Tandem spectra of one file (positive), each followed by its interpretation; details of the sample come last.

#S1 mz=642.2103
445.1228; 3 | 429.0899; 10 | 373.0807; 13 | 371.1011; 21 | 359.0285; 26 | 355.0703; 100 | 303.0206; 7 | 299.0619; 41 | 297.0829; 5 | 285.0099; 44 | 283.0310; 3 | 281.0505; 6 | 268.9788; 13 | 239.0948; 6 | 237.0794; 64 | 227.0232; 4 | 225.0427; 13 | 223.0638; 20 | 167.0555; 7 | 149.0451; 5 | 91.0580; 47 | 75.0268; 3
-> Likely siloxane background ion. Eluted at 733 s.

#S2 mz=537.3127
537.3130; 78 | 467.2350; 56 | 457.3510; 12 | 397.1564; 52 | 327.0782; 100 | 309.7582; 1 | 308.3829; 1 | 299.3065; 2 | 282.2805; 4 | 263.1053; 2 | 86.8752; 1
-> Ion C33H46O4P+, likely [M+H]+ of C33H45O4P; structure open. Eluted at 738 s.
Candidates for C33H45O4P [M+H]+, with the chance of each: tris[4-(2-methylbutan-2-yl)phenyl] phosphate, CCC(C)(C)c1ccc(OP(=O)(Oc2ccc(C(C)(C)CC)cc2)Oc2ccc(C(C)(C)CC)cc2)cc1: 0.49; tris[2-(2-methylbutan-2-yl)phenyl] phosphate, CCC(C)(C)c1ccccc1OP(=O)(Oc1ccccc1C(C)(C)CC)Oc1ccccc1C(C)(C)CC: 0.03; tris(4-pentan-3-ylphenyl) phosphate, CCC(CC)c1ccc(OP(=O)(Oc2ccc(C(CC)CC)cc2)Oc2ccc(C(CC)CC)cc2)cc1: 0.03; something else: 0.45
Peaks: 327.0782: C18H16O4P+; 397.1564: C23H26O4P+ loss of C10H20; 467.2350: C28H36O4P+ loss of C5H10; 537.3130: precursor

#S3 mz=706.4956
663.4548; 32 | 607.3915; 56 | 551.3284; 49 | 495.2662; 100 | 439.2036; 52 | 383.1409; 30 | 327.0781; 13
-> Ranked ion formulas (unconfirmed): C44H69NO4P+ (score 0.13, explains 100%). Eluted at 738 s.

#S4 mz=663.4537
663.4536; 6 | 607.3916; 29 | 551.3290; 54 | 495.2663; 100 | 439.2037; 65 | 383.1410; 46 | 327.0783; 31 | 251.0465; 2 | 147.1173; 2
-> Ranked ion formulas (unconfirmed): C42H64O4P+ (score 0.61, explains 97%). Top candidate: [M+H]+ of C42H63O4P. Under C42H64O4P+: peaks explained: 607.3916 C38H56O4P+, 551.3290 C34H48O4P+, 495.2663 C30H40O4P+, 439.2037 C26H32O4P+, 383.1410 C22H24O4P+, 327.0783 C18H16O4P+. Neutral losses: C4H8 to 607.3916. Eluted at 739 s.

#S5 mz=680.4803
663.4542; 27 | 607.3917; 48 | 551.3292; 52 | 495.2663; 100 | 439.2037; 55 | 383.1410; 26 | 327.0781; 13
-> [M+NH4]+ of C42H63O4P, probably Tris(2,4-di-tert-butylphenyl)phosphate, CC(C)(C)c1ccc(OP(=O)(Oc2ccc(C(C)(C)C)cc2C(C)(C)C)Oc2ccc(C(C)(C)C)cc2C(C)(C)C)c(C(C)(C)C)c1. Eluted at 740 s.
Candidates for C42H63O4P [M+NH4]+, with the chance of each: Tris(2,4-di-tert-butylphenyl)phosphate, CC(C)(C)c1ccc(OP(=O)(Oc2ccc(C(C)(C)C)cc2C(C)(C)C)Oc2ccc(C(C)(C)C)cc2C(C)(C)C)c(C(C)(C)C)c1: 0.84; something else: 0.16
Peaks: 327.0781: C18H16O4P+; 383.1410: C22H24O4P+; 439.2037: C26H32O4P+; 495.2663: C30H40O4P+ loss of C12H27N; 551.3292: C34H48O4P+ loss of C8H19N; 607.3917: C38H56O4P+ loss of C4H11N; 663.4542: C42H64O4P+ loss of NH3

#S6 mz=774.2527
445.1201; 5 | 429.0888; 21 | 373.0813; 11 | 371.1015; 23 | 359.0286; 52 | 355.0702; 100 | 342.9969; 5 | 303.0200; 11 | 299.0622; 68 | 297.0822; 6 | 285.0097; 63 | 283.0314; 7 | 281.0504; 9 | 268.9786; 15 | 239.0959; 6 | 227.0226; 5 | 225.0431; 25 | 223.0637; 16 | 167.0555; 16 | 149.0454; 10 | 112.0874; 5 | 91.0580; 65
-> Likely siloxane background ion. Eluted at 741 s.

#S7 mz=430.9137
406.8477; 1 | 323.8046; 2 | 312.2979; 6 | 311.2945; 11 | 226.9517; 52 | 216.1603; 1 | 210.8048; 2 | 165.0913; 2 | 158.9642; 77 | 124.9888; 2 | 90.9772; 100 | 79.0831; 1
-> Likely salt cluster ion: C6H6O12Na7+. Eluted at 742 s.

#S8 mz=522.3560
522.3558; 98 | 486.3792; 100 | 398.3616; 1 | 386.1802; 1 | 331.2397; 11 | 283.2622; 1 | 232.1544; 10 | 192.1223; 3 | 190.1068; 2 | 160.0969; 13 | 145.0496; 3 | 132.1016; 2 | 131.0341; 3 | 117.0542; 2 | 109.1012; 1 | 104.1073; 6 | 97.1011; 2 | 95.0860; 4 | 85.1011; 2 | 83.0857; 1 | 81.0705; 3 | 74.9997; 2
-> Small ions: 160.0969 C7H14NO3+, 104.1073 C5H14NO+. Eluted at 743 s.

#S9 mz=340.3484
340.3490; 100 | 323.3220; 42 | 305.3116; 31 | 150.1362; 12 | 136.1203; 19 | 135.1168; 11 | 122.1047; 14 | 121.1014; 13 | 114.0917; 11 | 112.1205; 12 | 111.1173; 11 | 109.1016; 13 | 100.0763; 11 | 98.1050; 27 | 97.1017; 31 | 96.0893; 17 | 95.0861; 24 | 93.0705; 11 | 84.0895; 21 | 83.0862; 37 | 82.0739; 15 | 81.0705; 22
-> Ion formula probably C22H44NO+. What was isolated is the M+2 isotope of that ion. Eluted at 746 s.

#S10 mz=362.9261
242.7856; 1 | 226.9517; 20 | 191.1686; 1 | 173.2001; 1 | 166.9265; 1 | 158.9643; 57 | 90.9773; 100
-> Likely inorganic or metal-containing ion. Eluted at 748 s.

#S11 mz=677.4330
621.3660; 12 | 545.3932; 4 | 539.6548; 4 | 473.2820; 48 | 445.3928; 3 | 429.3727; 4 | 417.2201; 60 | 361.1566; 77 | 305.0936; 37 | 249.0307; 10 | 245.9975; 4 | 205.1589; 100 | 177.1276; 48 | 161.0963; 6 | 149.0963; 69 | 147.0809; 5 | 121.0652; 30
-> Ion C42H62O5P+, likely [M+H]+ of C42H61O5P; structure open. Eluted at 749 s.
Candidates for C42H61O5P [M+H]+, with the chance of each: Cc1cc(CCCOP2(=O)Oc3c(cc(C(C)(C)C)cc3C(C)(C)C)-c3cc(C(C)(C)C)cc(C(C)(C)C)c3O2)cc(C(C)(C)C)c1O: 0.18; something else: 0.82
Peaks: 121.0652: C8H9O+; 147.0809: C10H11O+; 149.0963: C10H13O+; 161.0963: C11H13O+; 177.1276: C12H17O+; 205.1589: C14H21O+; 361.1566: C20H26O4P+; 417.2201: C24H34O4P+; 473.2820: C28H42O4P+

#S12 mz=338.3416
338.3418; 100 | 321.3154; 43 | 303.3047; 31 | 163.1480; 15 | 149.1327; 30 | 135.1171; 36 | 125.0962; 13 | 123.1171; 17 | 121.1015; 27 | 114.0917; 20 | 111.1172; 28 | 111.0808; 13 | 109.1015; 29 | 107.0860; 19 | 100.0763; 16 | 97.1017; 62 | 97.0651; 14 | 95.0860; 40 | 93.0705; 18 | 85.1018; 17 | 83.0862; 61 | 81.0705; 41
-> Ion C22H44NO+, likely [M+H]+ of C22H43NO; structure open. Eluted at 751 s.
Peaks: 81.0705: C6H9+; 83.0862: C6H11+; 85.1018: C6H13+; 93.0705: C7H9+; 95.0860: C7H11+; 97.0651: C6H9O+; 97.1017: C7H13+; 100.0763: C5H10NO+; 107.0860: C8H11+; 109.1015: C8H13+; 111.0808: C7H11O+; 111.1172: C8H15+; 114.0917: C6H12NO+; 121.1015: C9H13+; 123.1171: C9H15+; 125.0962: C8H13O+; 135.1171: C10H15+; 149.1327: C11H17+ loss of C11H27NO; 163.1480: C12H19+ loss of C10H25NO; 303.3047: C22H39+ loss of H2O + NH3; 321.3154: C22H41O+ loss of NH3; 338.3418: precursor

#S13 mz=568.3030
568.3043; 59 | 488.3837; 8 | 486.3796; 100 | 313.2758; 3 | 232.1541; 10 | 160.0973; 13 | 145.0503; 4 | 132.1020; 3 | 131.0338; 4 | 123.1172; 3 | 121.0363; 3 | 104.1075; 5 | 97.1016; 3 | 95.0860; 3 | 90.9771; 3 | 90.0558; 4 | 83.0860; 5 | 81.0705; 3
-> Small ions: 160.0973 C7H14NO3+, 104.1075 C5H14NO+. Eluted at 752 s.

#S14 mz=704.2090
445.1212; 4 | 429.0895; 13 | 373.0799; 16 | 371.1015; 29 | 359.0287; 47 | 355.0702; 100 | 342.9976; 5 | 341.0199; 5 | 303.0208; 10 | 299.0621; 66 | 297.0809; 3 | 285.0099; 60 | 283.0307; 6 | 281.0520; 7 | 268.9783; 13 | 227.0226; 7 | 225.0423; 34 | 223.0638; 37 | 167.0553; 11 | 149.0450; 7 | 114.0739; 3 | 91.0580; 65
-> Likely siloxane background ion. Eluted at 757 s.

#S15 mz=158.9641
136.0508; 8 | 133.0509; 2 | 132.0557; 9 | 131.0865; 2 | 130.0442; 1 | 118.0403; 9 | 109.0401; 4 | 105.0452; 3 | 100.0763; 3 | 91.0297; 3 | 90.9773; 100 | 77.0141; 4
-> Likely inorganic or metal-containing ion. This scan alone may not settle the call. Eluted at 762 s.

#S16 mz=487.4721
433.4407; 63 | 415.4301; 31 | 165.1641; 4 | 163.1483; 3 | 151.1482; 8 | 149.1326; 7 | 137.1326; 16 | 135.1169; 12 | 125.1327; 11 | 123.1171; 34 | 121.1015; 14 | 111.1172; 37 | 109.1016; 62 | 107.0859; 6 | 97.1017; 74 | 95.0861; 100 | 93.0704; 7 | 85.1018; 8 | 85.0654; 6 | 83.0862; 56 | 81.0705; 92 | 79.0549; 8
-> [M+H]+ of C30H62O4; a weak lead is triacontane-1,3,27,29-tetrol, CC(O)CC(O)CCCCCCCCCCCCCCCCCCCCCCCC(O)CCO or something close to it. Likely class: Fatty Acyls. Eluted at 763 s.
Candidates for C30H62O4 [M+H]+, with the chance of each: triacontane-1,3,27,29-tetrol, CC(O)CC(O)CCCCCCCCCCCCCCCCCCCCCCCC(O)CCO: 0.22; something else: 0.78
Peaks: 79.0549: C6H7+; 81.0705: C6H9+; 83.0862: C6H11+; 85.0654: C5H9O+; 85.1018: C6H13+; 93.0704: C7H9+; 95.0861: C7H11+; 97.1017: C7H13+; 107.0859: C8H11+; 109.1016: C8H13+; 111.1172: C8H15+; 121.1015: C9H13+; 123.1171: C9H15+; 125.1327: C9H17+; 135.1169: C10H15+; 137.1326: C10H17+; 149.1326: C11H17+; 151.1482: C11H19+; 165.1641: C12H21+; 415.4301: C30H55+ loss of H8O4; 433.4407: C30H57O+ loss of 3 H2O

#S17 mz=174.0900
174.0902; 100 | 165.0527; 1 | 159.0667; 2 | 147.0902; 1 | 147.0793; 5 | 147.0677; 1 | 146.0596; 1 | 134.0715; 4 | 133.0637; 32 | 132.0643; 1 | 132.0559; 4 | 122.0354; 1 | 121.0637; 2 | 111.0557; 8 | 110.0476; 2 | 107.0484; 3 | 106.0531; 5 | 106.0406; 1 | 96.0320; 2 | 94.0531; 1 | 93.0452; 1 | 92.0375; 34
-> Neutral losses: HCN to 147.0793. Small ions: 134.0715 C7H8N3+, 132.0559 C7H6N3+. Eluted at 764 s.

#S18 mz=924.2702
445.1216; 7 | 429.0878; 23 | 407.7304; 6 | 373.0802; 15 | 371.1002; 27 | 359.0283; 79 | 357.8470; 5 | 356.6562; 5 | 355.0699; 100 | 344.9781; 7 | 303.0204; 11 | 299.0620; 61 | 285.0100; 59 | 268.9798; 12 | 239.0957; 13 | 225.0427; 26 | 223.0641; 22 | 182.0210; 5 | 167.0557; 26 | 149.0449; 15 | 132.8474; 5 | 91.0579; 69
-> Likely siloxane background ion. Eluted at 765 s.

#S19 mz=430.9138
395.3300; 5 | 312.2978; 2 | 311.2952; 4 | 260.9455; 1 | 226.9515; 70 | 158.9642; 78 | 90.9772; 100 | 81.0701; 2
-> Likely salt cluster ion: C6H6O12Na7+. Eluted at 769 s.

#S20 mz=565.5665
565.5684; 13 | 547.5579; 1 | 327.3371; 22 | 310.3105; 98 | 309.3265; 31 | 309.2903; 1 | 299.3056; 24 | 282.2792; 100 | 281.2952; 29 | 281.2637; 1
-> [M+H]+ of C36H72N2O2; probably N-[2-(hexadecanoylamino)ethyl]octadecanamide, CCCCCCCCCCCCCCCCCC(=O)NCCNC(=O)CCCCCCCCCCCCCCC or a near isomer. Eluted at 771 s.
Candidates for C36H72N2O2 [M+H]+, with the chance of each: N-[2-(hexadecanoylamino)ethyl]octadecanamide, CCCCCCCCCCCCCCCCCC(=O)NCCNC(=O)CCCCCCCCCCCCCCC: 0.73; something else: 0.27
Peaks: 281.2952: C18H37N2+; 282.2792: C18H36NO+; 299.3056: C18H39N2O+; 309.3265: C20H41N2+; 310.3105: C20H40NO+; 327.3371: C20H43N2O+; 565.5684: precursor

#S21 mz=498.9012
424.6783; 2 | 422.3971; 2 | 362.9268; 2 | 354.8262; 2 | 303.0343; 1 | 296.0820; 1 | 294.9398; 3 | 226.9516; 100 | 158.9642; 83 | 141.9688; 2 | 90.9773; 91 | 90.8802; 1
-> Likely salt cluster ion: C7H3O10F6Na6+. Eluted at 779 s.

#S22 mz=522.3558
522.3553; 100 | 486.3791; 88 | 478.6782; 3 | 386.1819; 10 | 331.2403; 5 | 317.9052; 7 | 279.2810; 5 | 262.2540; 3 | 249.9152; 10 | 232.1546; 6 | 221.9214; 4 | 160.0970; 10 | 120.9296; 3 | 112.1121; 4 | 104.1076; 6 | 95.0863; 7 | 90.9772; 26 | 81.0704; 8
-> Small ions: 160.0970 C7H14NO3+, 104.1076 C5H14NO+, 95.0863 C7H11+, 81.0704 C6H9+. Eluted at 783 s.

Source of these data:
Source given for the study: environmental samples
Acquired on: Q Exactive
Preparation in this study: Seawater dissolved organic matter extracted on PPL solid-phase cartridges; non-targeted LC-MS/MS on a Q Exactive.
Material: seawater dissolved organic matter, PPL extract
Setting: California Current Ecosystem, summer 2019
Extract: PPL solid-phase extraction
Dataset: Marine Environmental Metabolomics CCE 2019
